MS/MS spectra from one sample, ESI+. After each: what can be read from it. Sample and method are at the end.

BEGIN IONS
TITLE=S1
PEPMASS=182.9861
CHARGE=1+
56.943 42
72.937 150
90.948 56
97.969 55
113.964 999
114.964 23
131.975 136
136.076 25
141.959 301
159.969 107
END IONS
Likely inorganic or metal-containing ion. Elutes at 165 s.

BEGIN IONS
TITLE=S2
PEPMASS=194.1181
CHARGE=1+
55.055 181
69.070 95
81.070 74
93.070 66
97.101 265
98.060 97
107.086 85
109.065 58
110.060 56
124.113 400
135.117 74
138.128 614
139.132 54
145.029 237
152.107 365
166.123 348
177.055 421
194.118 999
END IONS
Ion formula C11H16NO2+; adduct and structure open. This scan alone may not settle the call. Elutes at 167 s.
Peak formulas, by exact mass: 194.118: C11H16NO2+ (precursor); 166.123: C10H16NO+ (loss of CO); 152.107: C9H14NO+ (loss of C2H2O); 138.128: C9H16N+ (loss of C2O2); 135.117: C10H15+ (loss of CHNO2); 124.113: C8H14N+ (loss of C3H2O2); 110.060: C6H8NO+ (loss of C5H8O); 109.065: C7H9O+ (loss of C4H7NO); 107.086: C8H11+ (loss of C3H5NO2); 98.060: C5H8NO+ (loss of C6H8O); 97.101: C7H13+ (loss of C4H3NO2); 93.070: C7H9+; 81.070: C6H9+; 69.070: C5H9+; 55.055: C4H7+

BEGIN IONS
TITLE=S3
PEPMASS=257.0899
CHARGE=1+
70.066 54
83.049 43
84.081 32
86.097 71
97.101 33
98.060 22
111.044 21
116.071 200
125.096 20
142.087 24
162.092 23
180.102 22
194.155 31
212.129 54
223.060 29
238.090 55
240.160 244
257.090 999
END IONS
Ion formula C12H14N2NaO3+; adduct and structure open. This ion alone may not settle the call. Elutes at 166 s.

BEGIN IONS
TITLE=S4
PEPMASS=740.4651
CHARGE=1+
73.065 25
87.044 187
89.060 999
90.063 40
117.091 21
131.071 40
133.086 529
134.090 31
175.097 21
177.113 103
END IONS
Likely HO-PEG16-OH, OCCOCCOCCOCCOCCOCCOCCOCCOCCOCCOCCOCCOCCOCCOCCOCCO (C32H66O17, [M+NH4]+). Class: Organooxygen compounds. Elutes at 176 s.
Chance of each structure for C32H66O17 [M+NH4]+: HO-PEG16-OH, OCCOCCOCCOCCOCCOCCOCCOCCOCCOCCOCCOCCOCCOCCOCCOCCO, p=84%; something else, p=16%
Peak formulas, by exact mass: 177.113: C8H17O4+; 133.086: C6H13O3+; 131.071: C6H11O3+; 89.060: C4H9O2+; 87.044: C4H7O2+

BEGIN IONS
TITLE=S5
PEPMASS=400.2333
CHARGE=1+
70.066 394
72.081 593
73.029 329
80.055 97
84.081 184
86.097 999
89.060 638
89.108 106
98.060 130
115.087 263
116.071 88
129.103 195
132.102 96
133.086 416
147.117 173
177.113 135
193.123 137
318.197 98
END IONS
Best ion formula, uncertain: C20H34NO7+. This scan alone may not settle the call. Elutes at 167 s.
Peak formulas, by exact mass: 193.123: C12H17O2+; 177.113: C8H17O4+; 147.117: C11H15+; 133.086: C6H13O3+; 132.102: C6H14NO2+; 116.071: C5H10NO2+; 98.060: C5H8NO+; 89.060: C4H9O2+; 86.097: C5H12N+; 84.081: C5H10N+; 73.029: C3H5O2+; 72.081: C4H10N+; 70.066: C4H8N+

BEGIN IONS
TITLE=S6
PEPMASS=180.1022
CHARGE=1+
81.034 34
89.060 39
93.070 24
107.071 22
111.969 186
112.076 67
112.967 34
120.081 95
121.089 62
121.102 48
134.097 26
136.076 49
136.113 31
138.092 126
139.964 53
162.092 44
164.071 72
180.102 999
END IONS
Ion formula C10H14NO2+; adduct and structure open. May be an in-source fragment. Elutes at 180 s.
Peak formulas, by exact mass: 180.102: C10H14NO2+ (precursor); 164.071: C9H10NO2+ (loss of CH4); 162.092: C10H12NO+ (loss of H2O); 138.092: C8H12NO+ (loss of C2H2O); 136.113: C9H14N+ (loss of CO2); 136.076: C8H10NO+ (loss of C2H4O); 134.097: C9H12N+ (loss of CH2O2); 121.102: C9H13+ (loss of CHNO2); 121.089: C8H11N+•; 120.081: C8H10N+ (loss of C2H4O2); 112.076: C6H10NO+ (loss of C4H4O); 93.070: C7H9+ (loss of C3H5NO2); 81.034: C5H5O+ (loss of C5H9NO)

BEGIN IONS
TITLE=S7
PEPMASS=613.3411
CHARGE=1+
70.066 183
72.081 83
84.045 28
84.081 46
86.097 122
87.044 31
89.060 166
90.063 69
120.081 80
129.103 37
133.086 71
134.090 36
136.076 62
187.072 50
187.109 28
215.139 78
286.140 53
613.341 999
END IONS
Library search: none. No formula scored well. Small ions: 136.076 C8H10NO+, 133.086 C6H13O3+, 129.103 C6H13N2O+, 120.081 C8H10N+, 89.060 C4H9O2+, 87.044 C4H7O2+, 86.097 C5H12N+, 84.081 C5H10N+, 84.045 C4H6NO+, 72.081 C4H10N+, 70.066 C4H8N+. Possible markers: 136.076 (tyrosine immonium), 133.086 (polyethylene glycol unit), 120.081 (phenylalanine immonium). Elutes at 168 s.

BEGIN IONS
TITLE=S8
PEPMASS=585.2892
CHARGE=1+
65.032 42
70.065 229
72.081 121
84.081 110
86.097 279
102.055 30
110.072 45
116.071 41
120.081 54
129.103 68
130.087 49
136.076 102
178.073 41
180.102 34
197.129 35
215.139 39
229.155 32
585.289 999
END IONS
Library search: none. No formula scored well. Small ions: 136.076 C8H10NO+, 130.087 C6H12NO2+, 129.103 C6H13N2O+, 120.081 C8H10N+, 116.071 C5H10NO2+, 110.072 C5H8N3+, 102.055 C4H8NO2+, 86.097 C5H12N+, 84.081 C5H10N+, 72.081 C4H10N+, 70.065 C4H8N+. Possible markers: 136.076 (tyrosine immonium), 120.081 (phenylalanine immonium), 110.072 (histidine immonium). Elutes at 164 s.

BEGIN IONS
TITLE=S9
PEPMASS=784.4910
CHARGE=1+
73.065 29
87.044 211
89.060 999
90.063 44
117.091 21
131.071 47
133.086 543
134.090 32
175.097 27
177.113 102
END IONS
Likely HO-PEG17-OH, OCCOCCOCCOCCOCCOCCOCCOCCOCCOCCOCCOCCOCCOCCOCCOCCOCCO (C34H70O18, [M+NH4]+). Elutes at 178 s.
Chance of each structure for C34H70O18 [M+NH4]+: HO-PEG17-OH, OCCOCCOCCOCCOCCOCCOCCOCCOCCOCCOCCOCCOCCOCCOCCOCCOCCO, p=87%; something else, p=13%
Peak formulas, by exact mass: 177.113: C8H17O4+; 133.086: C6H13O3+; 131.071: C6H11O3+; 89.060: C4H9O2+; 87.044: C4H7O2+

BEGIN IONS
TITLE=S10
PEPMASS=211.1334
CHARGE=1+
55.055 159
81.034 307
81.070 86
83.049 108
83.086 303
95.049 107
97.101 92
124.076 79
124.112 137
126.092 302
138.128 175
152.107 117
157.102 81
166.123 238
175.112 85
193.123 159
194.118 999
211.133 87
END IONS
C12H19O3+; most likely C12H18O3 as [M+H]+. No structure assigned. Much of the strong signal is not assigned to this ion. Elutes at 169 s.

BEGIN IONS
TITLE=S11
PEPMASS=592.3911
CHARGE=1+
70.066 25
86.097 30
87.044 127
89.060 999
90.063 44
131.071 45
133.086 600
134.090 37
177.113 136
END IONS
C26H58NO13+; most likely C26H54O13 as [M+NH4]+. No structure assigned. Elutes at 164 s.
Chance of each structure for C26H54O13 [M+NH4]+: CCOCCOCCOCCOCCOCCOCCOCCOCCOCCOCCOCCOCCO, p=43%; OCCOCCOCCOCCOCCOCCCCOCCOCCOCCOCCOCCOCCO, p=5%; something else, p=52%
Peak formulas, by exact mass: 177.113: C8H17O4+; 133.086: C6H13O3+; 131.071: C6H11O3+; 89.060: C4H9O2+; 87.044: C4H7O2+

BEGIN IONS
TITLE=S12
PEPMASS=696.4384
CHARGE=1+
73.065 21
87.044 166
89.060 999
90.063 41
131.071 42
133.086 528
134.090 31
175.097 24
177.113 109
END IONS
Likely HO-PEG15-OH, OCCOCCOCCOCCOCCOCCOCCOCCOCCOCCOCCOCCOCCOCCOCCO (C30H62O16, [M+NH4]+). Elutes at 174 s.
Chance of each structure for C30H62O16 [M+NH4]+: HO-PEG15-OH, OCCOCCOCCOCCOCCOCCOCCOCCOCCOCCOCCOCCOCCOCCOCCO, p=89%; something else, p=11%
Peak formulas, by exact mass: 177.113: C8H17O4+; 133.086: C6H13O3+; 131.071: C6H11O3+; 89.060: C4H9O2+; 87.044: C4H7O2+

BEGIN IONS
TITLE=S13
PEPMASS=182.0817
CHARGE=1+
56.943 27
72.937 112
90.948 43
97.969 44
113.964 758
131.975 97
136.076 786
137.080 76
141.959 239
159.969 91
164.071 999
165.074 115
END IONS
Best ion formula, uncertain: C9H12NO3+. Elutes at 176 s.
Chance of each structure for C9H11NO3 [M+H]+: Tyrosine, NC(Cc1ccc(O)cc1)C(=O)O, p=12%; something else, p=88%
Peak formulas, by exact mass: 164.071: C9H10NO2+ (loss of H2O); 136.076: C8H10NO+ (loss of CH2O2)

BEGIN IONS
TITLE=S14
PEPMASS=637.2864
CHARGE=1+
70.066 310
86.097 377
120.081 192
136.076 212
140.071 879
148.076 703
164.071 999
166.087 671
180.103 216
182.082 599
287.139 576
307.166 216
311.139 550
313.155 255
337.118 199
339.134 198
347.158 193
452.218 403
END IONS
Best ion formula, uncertain: C33H41N4O9+. Elutes at 175 s.
Peak formulas, by exact mass: 452.218: C25H30N3O5+; 347.158: C13H23N4O7+; 339.134: C19H19N2O4+; 337.118: C19H17N2O4+; 313.155: C18H21N2O3+; 311.139: C18H19N2O3+; 307.166: C16H23N2O4+; 287.139: C16H19N2O3+; 182.082: C9H12NO3+; 180.103: C10H14NO2+; 166.087: C9H12NO2+; 164.071: C9H10NO2+; 148.076: C9H10NO+; 140.071: C7H10NO2+; 136.076: C8H10NO+; 120.081: C8H10N+; 86.097: C5H12N+; 70.066: C4H8N+

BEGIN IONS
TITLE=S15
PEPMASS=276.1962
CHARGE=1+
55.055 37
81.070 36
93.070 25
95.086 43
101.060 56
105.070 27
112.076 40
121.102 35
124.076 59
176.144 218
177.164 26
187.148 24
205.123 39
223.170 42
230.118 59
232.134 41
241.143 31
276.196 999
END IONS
Ion formula C17H26NO2+; adduct and structure open. This scan alone may not settle the call. Elutes at 179 s.
Peak formulas, by exact mass: 276.196: C17H26NO2+ (precursor); 232.134: C14H18NO2+ (loss of C3H8); 223.170: C14H23O2+ (loss of C3H3N); 205.123: C13H17O2+ (loss of C4H9N); 187.148: C14H19+ (loss of C3H7NO2); 177.164: C13H21+ (loss of C4H5NO2); 176.144: C12H18N+; 124.076: C7H10NO+; 121.102: C9H13+; 112.076: C6H10NO+; 105.070: C8H9+; 101.060: C5H9O2+; 95.086: C7H11+; 93.070: C7H9+; 81.070: C6H9+; 55.055: C4H7+

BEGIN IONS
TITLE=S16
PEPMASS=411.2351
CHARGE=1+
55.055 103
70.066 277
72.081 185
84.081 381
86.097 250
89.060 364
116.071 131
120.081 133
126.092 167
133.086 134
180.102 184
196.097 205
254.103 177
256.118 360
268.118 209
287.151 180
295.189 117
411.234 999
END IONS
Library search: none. No formula scored well. Small ions: 133.086 C6H13O3+, 126.092 C7H12NO+, 120.081 C8H10N+, 116.071 C5H10NO2+, 89.060 C4H9O2+, 86.097 C5H12N+, 84.081 C5H10N+, 72.081 C4H10N+, 70.066 C4H8N+, 55.055 C4H7+. Possible markers: 133.086 (polyethylene glycol unit), 120.081 (phenylalanine immonium), 89.060 (polyethylene glycol unit). Elutes at 178 s.

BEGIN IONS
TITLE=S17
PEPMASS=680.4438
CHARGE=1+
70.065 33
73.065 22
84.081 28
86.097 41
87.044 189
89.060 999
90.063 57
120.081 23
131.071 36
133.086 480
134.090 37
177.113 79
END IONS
C30H66NO15+; most likely C30H62O15 as [M+NH4]+. No structure assigned. Elutes at 172 s.
Chance of each structure for C30H62O15 [M+NH4]+: CCOCCOCCOCCOCCOCCOCCOCCOCCOCCOCCOCCOCCOCCOCCO, p=43%; OCCOCCOCCOCCOCCOCCOCCCCOCCOCCOCCOCCOCCOCCOCCO, p=17%; something else, p=40%
Peak formulas, by exact mass: 177.113: C8H17O4+; 133.086: C6H13O3+; 89.060: C4H9O2+; 87.044: C4H7O2+

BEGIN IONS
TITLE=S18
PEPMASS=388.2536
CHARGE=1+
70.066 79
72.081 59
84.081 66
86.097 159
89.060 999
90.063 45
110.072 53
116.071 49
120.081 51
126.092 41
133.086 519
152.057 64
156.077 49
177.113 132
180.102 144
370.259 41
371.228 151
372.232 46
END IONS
Likely Octaethylene glycol, OCCOCCOCCOCCOCCOCCOCCOCCO (C16H34O9, [M+NH4]+). Elutes at 165 s.
Chance of each structure for C16H34O9 [M+NH4]+: Octaethylene glycol, OCCOCCOCCOCCOCCOCCOCCOCCO, p=86%; something else, p=14%
Peak formulas, by exact mass: 371.228: C16H35O9+ (loss of NH3); 180.102: C10H14NO2+; 177.113: C8H17O4+; 133.086: C6H13O3+; 89.060: C4H9O2+

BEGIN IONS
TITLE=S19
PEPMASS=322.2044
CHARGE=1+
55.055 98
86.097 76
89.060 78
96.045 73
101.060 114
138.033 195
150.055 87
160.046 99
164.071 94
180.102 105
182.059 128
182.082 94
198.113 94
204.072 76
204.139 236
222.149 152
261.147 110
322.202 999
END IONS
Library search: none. No formula scored well. Small ions: 101.060 C5H9O2+, 96.045 C5H6NO+, 89.060 C4H9O2+, 86.097 C5H12N+, 55.055 C4H7+. Possible markers: 89.060 (polyethylene glycol unit), 86.097 (leucine or isoleucine immonium). Elutes at 167 s.

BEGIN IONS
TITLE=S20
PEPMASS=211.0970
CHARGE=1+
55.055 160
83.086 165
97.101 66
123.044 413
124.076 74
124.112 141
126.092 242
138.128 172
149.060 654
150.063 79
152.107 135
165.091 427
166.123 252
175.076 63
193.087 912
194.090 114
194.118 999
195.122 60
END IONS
C11H15O4+; most likely C11H14O4 as [M+H]+. No structure assigned. Elutes at 166 s.
Chance of each structure for C11H14O4 [M+H]+: O=C(O)CCCCc1cc(O)cc(O)c1, p=38%; 5-34DiHydroxyPhenylValeric acid, O=C(O)CCCCc1ccc(O)c(O)c1, p=5%; 2-(3,5-dihydroxyphenyl)pentanoic acid, CCCC(C(=O)O)c1cc(O)cc(O)c1, p=3%; something else, p=54%
Peak formulas, by exact mass: 193.087: C11H13O3+ (loss of H2O); 175.076: C11H11O2+ (loss of 2 H2O); 165.091: C10H13O2+ (loss of CH2O2); 149.060: C9H9O2+ (loss of C2H6O2); 123.044: C7H7O2+ (loss of C4H8O2); 97.101: C7H13+; 83.086: C6H11+; 55.055: C4H7+

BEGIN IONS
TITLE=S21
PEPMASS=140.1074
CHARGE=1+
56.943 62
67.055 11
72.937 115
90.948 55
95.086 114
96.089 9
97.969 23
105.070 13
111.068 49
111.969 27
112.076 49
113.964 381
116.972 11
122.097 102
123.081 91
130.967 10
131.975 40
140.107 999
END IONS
Best ion formula, uncertain: C8H14NO+. Elutes at 169 s.

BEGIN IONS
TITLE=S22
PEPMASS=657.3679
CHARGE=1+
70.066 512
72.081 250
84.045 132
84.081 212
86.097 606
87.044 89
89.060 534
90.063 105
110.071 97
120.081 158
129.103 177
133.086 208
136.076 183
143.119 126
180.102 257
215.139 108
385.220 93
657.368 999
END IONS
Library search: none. No formula scored well. Small ions: 143.119 C7H15N2O+, 136.076 C8H10NO+, 133.086 C6H13O3+, 129.103 C6H13N2O+, 120.081 C8H10N+, 110.071 C5H8N3+, 89.060 C4H9O2+, 87.044 C4H7O2+, 86.097 C5H12N+, 84.081 C5H10N+, 84.045 C4H6NO+, 72.081 C4H10N+, 70.066 C4H8N+. Possible markers: 136.076 (tyrosine immonium), 133.086 (polyethylene glycol unit), 120.081 (phenylalanine immonium). Elutes at 171 s.

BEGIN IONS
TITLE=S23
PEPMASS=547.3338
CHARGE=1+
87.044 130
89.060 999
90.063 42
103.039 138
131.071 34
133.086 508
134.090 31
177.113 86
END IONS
Likely dodecaethylene glycol, OCCOCCOCCOCCOCCOCCOCCOCCOCCOCCOCCOCCO (C24H50O13, [M+H]+). Class: Organooxygen compounds. Elutes at 164 s.
Chance of each structure for C24H50O13 [M+H]+: dodecaethylene glycol, OCCOCCOCCOCCOCCOCCOCCOCCOCCOCCOCCOCCO, p=83%; something else, p=17%
Peak formulas, by exact mass: 177.113: C8H17O4+; 133.086: C6H13O3+; 103.039: C4H7O3+; 89.060: C4H9O2+; 87.044: C4H7O2+

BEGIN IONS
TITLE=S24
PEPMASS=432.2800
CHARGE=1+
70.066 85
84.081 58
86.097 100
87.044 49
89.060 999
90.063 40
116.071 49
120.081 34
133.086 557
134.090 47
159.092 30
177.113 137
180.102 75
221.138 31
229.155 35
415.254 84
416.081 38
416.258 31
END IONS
Likely Nonaethylene glycol, OCCOCCOCCOCCOCCOCCOCCOCCOCCO (C18H38O10, [M+NH4]+). Elutes at 179 s.
Chance of each structure for C18H38O10 [M+NH4]+: Nonaethylene glycol, OCCOCCOCCOCCOCCOCCOCCOCCOCCO, p=81%; something else, p=19%
Peak formulas, by exact mass: 415.254: C18H39O10+ (loss of NH3); 180.102: C10H14NO2+; 177.113: C8H17O4+; 133.086: C6H13O3+; 89.060: C4H9O2+; 87.044: C4H7O2+

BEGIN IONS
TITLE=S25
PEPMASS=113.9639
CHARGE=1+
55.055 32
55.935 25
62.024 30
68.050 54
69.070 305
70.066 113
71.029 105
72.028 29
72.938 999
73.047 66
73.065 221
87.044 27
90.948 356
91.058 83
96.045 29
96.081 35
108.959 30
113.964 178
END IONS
Probably not a sample metabolite as such: iron adduct ion, FeC2H4NO+. Elutes at 167 s.

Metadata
Organism: Homo sapiens
Instrument: Q Exactive
Study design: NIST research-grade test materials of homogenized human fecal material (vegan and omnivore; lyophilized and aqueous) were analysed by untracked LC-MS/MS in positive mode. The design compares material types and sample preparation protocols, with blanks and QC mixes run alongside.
Sample: material: feces; extract: methanol-water (1:1); method: Q Exactive, C18 reverse phase, positive mode; treatment: vegan diet; material form: lyophilized
Data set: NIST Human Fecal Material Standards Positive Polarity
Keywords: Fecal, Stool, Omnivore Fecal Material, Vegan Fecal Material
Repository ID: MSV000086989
